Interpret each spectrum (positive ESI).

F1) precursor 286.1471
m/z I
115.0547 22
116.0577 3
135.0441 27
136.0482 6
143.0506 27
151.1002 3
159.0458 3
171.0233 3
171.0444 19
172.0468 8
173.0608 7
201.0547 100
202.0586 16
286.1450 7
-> Formula candidates: C17H20NO3+ (score 0.42, explains 42%). tR 5.2 min.

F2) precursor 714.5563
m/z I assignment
184.0744 3
233.2291 3
245.2255 5 C18H29+
250.2545 12
262.2533 100 C18H32N+
263.2560 21
264.2621 3
272.2587 5 C16H34NO2+
280.2642 13 C18H34NO+
504.4798 3
516.4774 14 C34H62NO2+
517.4802 5
518.4893 4
534.4911 9
-> A weak lead: HexCer 34:2;O3, C40H75NO9, [M+H]+. A better scan would help confirm this. Estimated probability 0.90. tR 14.1 min.

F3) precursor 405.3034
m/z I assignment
123.0805 5 C8H11O+
150.0680 3
151.0760 100 C9H11O2+
152.0794 13
173.0947 2
175.1123 2
177.0925 4
191.1077 17 C12H15O2+
192.1084 3
205.1198 4
-> Likely 11'-Carboxy-gamma-chromanol, Cc1c(O)cc2c(c1C)OC(C)(CCCC(C)CCCC(C)CCC(=O)O)CC2 or a close isomer (C25H40O4, [M+H]+). Class: Prenol lipids. Estimated probability 0.71. tR 9.6 min.
Ranked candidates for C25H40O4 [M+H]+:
- 11'-Carboxy-gamma-chromanol, Cc1c(O)cc2c(c1C)OC(C)(CCCC(C)CCCC(C)CCC(=O)O)CC2 0.71
- not listed 0.29

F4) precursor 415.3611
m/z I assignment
108.0595 2
123.0811 8 C8H11O+
147.1163 3
151.0764 100 C9H11O2+
152.0780 9
161.1320 12 C12H17+
176.0843 3
177.0914 8 C11H13O2+
191.1065 35 C12H15O2+
192.1075 5
205.1222 6 C13H17O2+
255.2101 8 C19H27+
273.2194 11
317.1797 3
-> The ion is C28H47O2+. A better scan would help confirm this. Estimated probability 0.95. tR 12.3 min.
Ranked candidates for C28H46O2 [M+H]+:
- CC(C)=CCCC(C)CCCC(C)CCCC1(C)CCc2cc(O)c(C)c(C)c2O1 0.14
- CC(C)=CCCC(C)CCCC(C)CCCC1(C)CCc2c(C)c(O)cc(C)c2O1 0.06
- not listed 0.80

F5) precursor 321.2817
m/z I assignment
81.0715 27
91.0546 56 C7H7+
93.0692 52 C7H9+
95.0860 100 C7H11+
105.0699 77 C8H9+
107.0872 59
109.1022 72
113.0613 36
119.0858 60 C9H11+
121.1001 25
131.0860 42 C10H11+
145.0993 25
147.1184 27
321.2773 32 precursor
-> Ion C21H37O2+, likely [M+H]+ of C21H36O2; structure open. A better scan would help confirm this. Estimated probability 0.84. tR 9.4 min.
Ranked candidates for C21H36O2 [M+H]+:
- pregnanediol, CC(O)C1CCC2C3CCC4CC(O)CCC4(C)C3CCC12C 0.24
- COC1CCC2(C)C(CCC3C2CCC2(C)C3CCC2(C)O)C1 0.11
- bolasterone m, CC1CC2CC(O)CCC2(C)C2CCC3(C)C(CCC3(C)O)C12 0.10
- CC1CC2C(CCC3(C)C2CCC3(C)O)C2(C)CCC(O)CC12 0.06
- not listed 0.49

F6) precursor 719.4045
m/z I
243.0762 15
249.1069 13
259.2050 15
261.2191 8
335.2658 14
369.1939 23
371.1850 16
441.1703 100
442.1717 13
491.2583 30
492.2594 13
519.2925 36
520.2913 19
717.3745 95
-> No confident match or formula. tR 7.8 min.

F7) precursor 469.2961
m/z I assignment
98.9843 30 H4O4P+
107.0838 9
109.0993 6
134.9779 6
155.0098 100 C3H8O5P+
161.1324 8 C12H17+
187.1452 6
189.1298 5
189.1652 8
201.1613 5
205.1611 13
229.0440 9
327.2853 7
337.2728 16 C21H37O3+
-> A weak lead: LPG O-16:1, C22H45O8P, [M+H]+. A better scan would help confirm this. Estimated probability 0.65. tR 7.4 min.

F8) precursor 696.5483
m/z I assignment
121.1012 13 C9H13+
250.2541 12
262.2525 100 C18H32N+
263.2556 19
264.2637 6
280.2653 10
516.4771 9 C34H62NO2+
518.5009 6
522.5245 9 C34H68NO2+
535.4847 6
552.5399 12
553.5432 7
573.4891 8 C37H65O4+
622.0212 11
-> The ion is C40H74NO8+. Class: Sphingolipids. Estimated probability 0.99. tR 14.1 min.

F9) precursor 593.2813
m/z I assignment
123.1210 2
279.1146 2
297.1239 2 C17H17N2O3+
460.2291 3
461.2288 4
462.2373 2 C27H32N3O4+
489.2180 2 C32H29N2O3+
505.2303 2
506.2246 2
533.2535 23 C33H33N4O3+ (loss of C2H4O2)
534.2642 5
564.2336 3
575.2616 2
593.2762 100 precursor
-> Best ion formula, uncertain: C35H37N4O5+. Estimated probability 0.54. tR 11.4 min.

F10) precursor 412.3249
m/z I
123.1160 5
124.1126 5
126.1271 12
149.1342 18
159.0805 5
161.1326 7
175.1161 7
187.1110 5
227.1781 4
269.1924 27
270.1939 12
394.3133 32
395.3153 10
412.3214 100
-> The ion is C27H42NO2+. A better scan would help confirm this. tR 4.5 min.

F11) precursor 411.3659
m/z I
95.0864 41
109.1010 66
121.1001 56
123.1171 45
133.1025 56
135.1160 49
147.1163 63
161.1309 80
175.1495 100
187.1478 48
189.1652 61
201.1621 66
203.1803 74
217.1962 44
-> The ion is C29H47O+. A better scan would help confirm this. tR 11.0 min.

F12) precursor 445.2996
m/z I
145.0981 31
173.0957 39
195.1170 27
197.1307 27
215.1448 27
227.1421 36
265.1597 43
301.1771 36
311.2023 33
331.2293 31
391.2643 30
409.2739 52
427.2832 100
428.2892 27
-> The ion is C27H41O5+. A better scan would help confirm this. tR 5.7 min.

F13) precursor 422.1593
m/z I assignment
241.1045 3
242.1097 5
255.1157 3
256.1233 5
257.1295 4
270.1396 100 C16H17FN3+
271.1417 12
284.1551 24 C17H19FN3+
285.1613 5
328.1460 5 C18H19FN3O2+ (loss of C2H6O2S)
342.1582 9
344.1739 10 C19H24N2O4+•
345.1780 3
422.1556 34 precursor
-> [M+H]+ of C20H24FN3O4S; a weak lead is CC(C)c1nc(N(C)S(C)(=O)=O)nc(-c2ccc(F)cc2)c1C=CC1OCCO1 or something close to it. Estimated probability 0.52. tR 6.0 min.

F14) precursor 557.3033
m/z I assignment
95.0869 10
109.1016 11 C8H13+
110.1040 3
123.1158 4
127.0374 3
137.1319 3
191.0009 6 C6H7O5S+
221.2229 4
239.2364 54 C16H31O+
240.2403 12
257.2462 18
258.2498 3
313.2726 100 C19H37O3+
314.2770 20
-> Ion C25H49O11S+, likely [M+H]+ of C25H48O11S; structure open. Class: Glycerolipids. A better scan would help confirm this. Estimated probability 0.93. tR 6.7 min.

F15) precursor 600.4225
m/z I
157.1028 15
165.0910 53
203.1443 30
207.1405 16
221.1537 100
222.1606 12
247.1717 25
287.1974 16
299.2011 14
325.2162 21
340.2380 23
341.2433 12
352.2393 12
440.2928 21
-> Unknown. tR 12.2 min.

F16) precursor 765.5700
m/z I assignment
184.0736 9
215.1813 5
245.1560 7
309.2579 14 C23H33+
310.2620 6
337.2549 10
339.2715 5
355.2632 58 C24H35O2+
356.2663 18
357.2790 100 C24H37O2+
358.2830 18
373.2742 11 C24H37O3+
729.5507 14
730.5479 7
-> Ion C48H77O7+, likely [M+H]+ of C48H76O7; structure open. Class: Steroids and steroid derivatives. A better scan would help confirm this. Estimated probability 0.71. tR 12.3 min.
Ranked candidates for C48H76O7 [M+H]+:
- CC(CCC(=O)OC1CCC2(C)C(CCC3C2CC(O)C2(C)C(C(C)CCC(=O)O)CCC32)C1)C1CCC2C3CCC4CC(O)CCC4(C)C3CC(=O)C12C 0.11
- CC(CCC(=O)OC1CCC2(C)C(C1)CC(O)C1C2CCC2(C)C(C(C)CCC(=O)O)CCC12)C1CCC2C3C(=O)CC4CC(O)CCC4(C)C3CCC12C 0.06
- not listed 0.83

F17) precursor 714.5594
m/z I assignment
184.0732 9
245.2250 4
250.2514 11
262.2531 100 C18H32N+
263.2599 14
264.2643 4
280.2616 12
504.4746 5
516.4733 11
517.4830 7 C31H65O5+
534.4828 8
535.4835 4
599.5082 7
600.5004 5 C38H66NO4+
-> A weak lead: HexCer 34:2;O3, C40H75NO9, [M+H]+. A better scan would help confirm this. Estimated probability 0.90. tR 14.1 min.

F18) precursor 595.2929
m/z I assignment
93.0705 5 C7H9+
95.0876 4
105.0699 4 C8H9+
107.0862 6 C8H11+
109.1007 4 C8H13+
121.1023 6
135.1158 5
145.1056 4
161.1347 3
163.1458 3
308.1241 14
309.1258 3
335.2587 100 C21H35O3+
336.2611 22
-> Probably LPI 18:3, C27H47O12P, as [M+H]+. Estimated probability 0.74. tR 5.3 min.

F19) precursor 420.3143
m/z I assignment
110.0625 12
136.0402 100 C7H6NO2+
149.0945 5
151.0736 7
154.0485 15
163.0100 7
165.0936 5
180.9625 5
203.1388 5
248.1330 9
258.1499 6
402.3052 12
403.3180 6
420.3125 47 precursor
-> Ion C25H42NO4+, likely [M+H]+ of C25H41NO4; structure open. Class: Benzene and substituted derivatives. Estimated probability 0.71. tR 12.6 min.

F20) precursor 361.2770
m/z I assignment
91.0564 32
95.0493 100 C6H7O+
105.0714 20
107.0485 30 C7H7O+
119.0854 16 C9H11+
121.0637 14
121.1006 23 C9H13+
131.0866 22
145.1020 22 C11H13+
171.1164 15 C13H15+
199.1475 13 C15H19+
205.1600 14
268.2992 17
301.2550 14
-> The ion is C23H37O3+. A better scan would help confirm this. Estimated probability 0.91. tR 10.4 min.

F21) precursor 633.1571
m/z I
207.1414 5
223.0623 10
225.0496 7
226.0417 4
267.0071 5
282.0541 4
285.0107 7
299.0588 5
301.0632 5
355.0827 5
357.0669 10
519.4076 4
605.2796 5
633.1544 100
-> Unassigned. tR 13.2 min.

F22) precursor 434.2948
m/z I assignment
109.1022 13
121.1051 8
123.1208 8
136.0397 100
137.0422 12
137.1354 10
141.1280 22 C9H17O+
151.0792 8
154.0524 23
175.1492 8
199.1116 8 C14H15O+
253.2468 9
276.1569 10
416.2830 16
-> Best ion formula, uncertain: C25H40NO5+. Estimated probability 0.84. tR 9.0 min.

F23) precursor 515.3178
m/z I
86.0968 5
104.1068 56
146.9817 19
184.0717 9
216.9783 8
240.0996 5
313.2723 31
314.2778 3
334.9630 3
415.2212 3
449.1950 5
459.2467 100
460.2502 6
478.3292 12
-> Small ions: 104.1068 C5H14NO+, 86.0968 C5H12N+. tR 7.1 min.

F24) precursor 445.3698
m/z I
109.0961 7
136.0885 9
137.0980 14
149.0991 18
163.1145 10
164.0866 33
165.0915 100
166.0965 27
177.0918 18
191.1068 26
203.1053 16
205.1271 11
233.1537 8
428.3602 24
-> Best ion formula, uncertain: C29H49O3+. tR 12.9 min.

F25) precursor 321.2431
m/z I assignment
91.0539 45 C7H7+
93.0698 32 C7H9+
105.0700 67 C8H9+
113.0599 100 C6H9O2+
119.0857 41 C9H11+
121.1017 44 C9H13+
131.0860 49 C10H11+
133.1022 57 C10H13+
143.0854 33
145.1012 40 C11H13+
147.1184 45
159.1178 58 C12H15+
185.1348 31
321.2390 50 precursor
-> Best ion formula, uncertain: C18H34NaO3+. A better scan would help confirm this. Estimated probability 0.88. tR 9.0 min.

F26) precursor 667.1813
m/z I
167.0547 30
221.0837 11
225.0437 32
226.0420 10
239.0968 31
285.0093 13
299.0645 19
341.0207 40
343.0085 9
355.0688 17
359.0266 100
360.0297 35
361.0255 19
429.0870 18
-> Likely siloxane background ion. Estimated probability 0.95. tR 14.4 min.

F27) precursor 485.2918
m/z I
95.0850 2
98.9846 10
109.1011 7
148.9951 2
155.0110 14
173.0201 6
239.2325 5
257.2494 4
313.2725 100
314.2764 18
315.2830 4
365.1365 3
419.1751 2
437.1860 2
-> The ion is C22H46O9P+. tR 7.1 min.

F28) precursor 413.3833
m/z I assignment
105.0745 3
121.0997 3
149.0966 100 C10H13O+
150.1004 12
161.1352 3
163.1182 3
174.1022 8
175.1078 9
176.1148 3
188.1199 3
189.1282 81 C13H17O+
190.1306 13
203.1435 13 C14H19O+
413.3819 3 precursor
-> Likely alpha-Tocopherol, Cc1c(C)c2c(c(C)c1O)CCC(C)(CCCC(C)CCCC(C)CCCC(C)C)O2 or a close isomer (C29H50O2, [M+H-H2O]+). A better scan would help confirm this. Estimated probability 0.83. tR 10.6 min.
Ranked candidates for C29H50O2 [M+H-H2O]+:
- alpha-Tocopherol, Cc1c(C)c2c(c(C)c1O)CCC(C)(CCCC(C)CCCC(C)CCCC(C)C)O2 0.83
- not listed 0.17

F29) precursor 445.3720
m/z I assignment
121.1003 8 C9H13+
149.0955 100 C10H13O+
150.0990 14
163.1125 10 C11H15O+
165.0917 88 C10H13O2+
166.0932 8
175.1115 9 C12H15O+
177.0917 16 C11H13O2+
191.1057 24 C12H15O2+
203.1077 14
203.1464 9
205.1242 21
217.1209 7
231.1372 7 C15H19O2+
-> The ion is C29H49O3+. A better scan would help confirm this. Estimated probability 0.94. tR 11.3 min.

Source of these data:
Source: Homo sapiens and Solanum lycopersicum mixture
MS platform: maXis
Sample: extract: 70/30 methanol/water, SPE Oasis HLB; material: mixture of human serum (NIST SRM 1950), human fecal extracts and tomato seedling extract; serum percent: 20
Study: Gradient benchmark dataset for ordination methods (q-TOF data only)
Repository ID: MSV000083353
